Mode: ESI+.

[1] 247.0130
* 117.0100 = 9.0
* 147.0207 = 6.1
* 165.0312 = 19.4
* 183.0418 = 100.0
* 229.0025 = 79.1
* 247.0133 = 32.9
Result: Main product ions: 229.0025 C5H11O6P2+, 165.0312 C5H10O4P+, 147.0207 C5H8O3P+. Ion C5H13O7P2+, likely [M+H]+ of C5H12O7P2; structure open. tR 2.2 min.

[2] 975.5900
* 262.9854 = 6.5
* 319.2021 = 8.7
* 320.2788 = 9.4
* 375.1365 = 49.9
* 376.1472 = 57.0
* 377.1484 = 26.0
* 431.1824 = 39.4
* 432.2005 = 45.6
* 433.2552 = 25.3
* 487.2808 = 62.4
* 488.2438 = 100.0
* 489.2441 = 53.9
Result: Tentative composition C58H87O8P2+. What was isolated is the M+2 isotope of that ion. tR 6.0 min.

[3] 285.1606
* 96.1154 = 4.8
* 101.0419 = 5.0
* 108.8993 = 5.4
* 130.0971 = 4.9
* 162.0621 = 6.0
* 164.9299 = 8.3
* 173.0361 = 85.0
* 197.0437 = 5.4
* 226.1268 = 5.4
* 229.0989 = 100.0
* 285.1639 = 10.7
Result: Fragment formulas: 229.0989 C11H18O3P+, 173.0361 C7H10O3P+. Tentative composition C15H26O3P+. Confidence 0.69. tR 6.1 min.

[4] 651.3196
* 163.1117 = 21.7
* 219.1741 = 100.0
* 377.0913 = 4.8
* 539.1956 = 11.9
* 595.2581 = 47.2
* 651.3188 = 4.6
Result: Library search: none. Ranked ion formulas (unconfirmed): C30H51O15+ 0.87. The first would be C30H50O15 as [M+H]+. Under C30H51O15+: fragment formulas: 595.2581 C26H43O15+, 539.1956 C22H35O15+, 219.1741 C15H23O+, 163.1117 C11H15O+. Precursor loses C4H8 to 595.2581. tR 7.2 min.

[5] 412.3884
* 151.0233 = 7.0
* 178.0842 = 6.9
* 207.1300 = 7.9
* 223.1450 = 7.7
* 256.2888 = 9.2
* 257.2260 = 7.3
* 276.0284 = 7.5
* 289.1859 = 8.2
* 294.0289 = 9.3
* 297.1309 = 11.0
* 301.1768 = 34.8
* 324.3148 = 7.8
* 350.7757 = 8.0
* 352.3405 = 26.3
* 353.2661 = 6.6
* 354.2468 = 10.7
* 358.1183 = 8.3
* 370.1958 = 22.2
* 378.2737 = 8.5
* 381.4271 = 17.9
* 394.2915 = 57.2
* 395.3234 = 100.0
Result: Tentative composition C24H50N3O2+. A better scan would help confirm this. Much of the strong signal is not assigned to this ion. tR 7.7 min.

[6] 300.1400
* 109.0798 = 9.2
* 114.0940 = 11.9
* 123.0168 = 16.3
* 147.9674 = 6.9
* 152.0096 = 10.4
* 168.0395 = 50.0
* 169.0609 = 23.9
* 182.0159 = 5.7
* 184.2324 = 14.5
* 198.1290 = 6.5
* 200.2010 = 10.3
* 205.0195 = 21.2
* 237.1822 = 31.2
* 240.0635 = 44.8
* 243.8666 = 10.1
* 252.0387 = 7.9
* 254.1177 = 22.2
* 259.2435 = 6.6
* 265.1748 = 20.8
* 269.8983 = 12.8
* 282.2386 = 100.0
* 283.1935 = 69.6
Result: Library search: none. No formula scored well. tR 9.4 min.

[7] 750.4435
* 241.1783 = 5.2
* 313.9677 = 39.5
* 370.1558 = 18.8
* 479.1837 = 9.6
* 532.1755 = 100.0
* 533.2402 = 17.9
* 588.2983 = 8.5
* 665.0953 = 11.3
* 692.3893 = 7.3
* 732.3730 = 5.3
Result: Tentative composition C44H61N3NaO6+. A better scan would help confirm this. Much of the strong signal is not assigned to this ion. tR 11.1 min.

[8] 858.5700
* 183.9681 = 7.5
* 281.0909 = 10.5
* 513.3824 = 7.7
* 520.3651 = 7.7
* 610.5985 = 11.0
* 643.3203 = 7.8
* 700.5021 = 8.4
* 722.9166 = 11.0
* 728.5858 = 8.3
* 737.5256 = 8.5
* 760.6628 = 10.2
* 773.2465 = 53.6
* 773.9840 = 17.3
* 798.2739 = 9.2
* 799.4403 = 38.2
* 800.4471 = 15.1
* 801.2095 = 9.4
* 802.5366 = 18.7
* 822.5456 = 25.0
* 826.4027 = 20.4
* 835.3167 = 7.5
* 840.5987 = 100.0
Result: Tentative composition C49H80NO11+. Much of the strong signal is not assigned to this ion. tR 12.0 min.

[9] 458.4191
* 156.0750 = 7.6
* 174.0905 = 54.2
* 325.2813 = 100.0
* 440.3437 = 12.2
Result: Composition C27H56NO4+; not identified further. A better scan would help confirm this. Much of the strong signal is not assigned to this ion. tR 14.6 min.

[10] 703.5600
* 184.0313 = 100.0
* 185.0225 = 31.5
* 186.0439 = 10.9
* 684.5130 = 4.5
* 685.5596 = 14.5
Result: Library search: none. Ranked ion formulas (unconfirmed): C40H80O7P+ 0.16. tR 16.3 min.

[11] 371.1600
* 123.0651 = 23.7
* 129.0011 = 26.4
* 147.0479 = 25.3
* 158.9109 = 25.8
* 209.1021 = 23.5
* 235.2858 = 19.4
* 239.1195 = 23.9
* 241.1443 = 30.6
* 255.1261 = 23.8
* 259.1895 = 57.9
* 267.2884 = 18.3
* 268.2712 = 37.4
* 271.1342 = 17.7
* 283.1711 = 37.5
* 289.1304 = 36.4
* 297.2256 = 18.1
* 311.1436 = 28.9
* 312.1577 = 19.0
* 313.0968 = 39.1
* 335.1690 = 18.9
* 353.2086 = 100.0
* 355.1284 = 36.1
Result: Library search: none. No formula scored well. Precursor loses C5H8O4 to 239.1195. Small ions: 123.0651 C4H11O4+. tR 32.8 min.

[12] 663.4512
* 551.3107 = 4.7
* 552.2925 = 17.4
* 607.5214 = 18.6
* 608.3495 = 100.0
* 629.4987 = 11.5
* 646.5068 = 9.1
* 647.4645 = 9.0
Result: Composition C42H64O4P+; not identified further. A better scan would help confirm this. Much of the strong signal is not assigned to this ion. tR 33.9 min.

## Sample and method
Mass spectrometer: LTQ Velos ETD
Run type: pooled QC
Method: LC-MS/MS lipidomics, positive mode
Data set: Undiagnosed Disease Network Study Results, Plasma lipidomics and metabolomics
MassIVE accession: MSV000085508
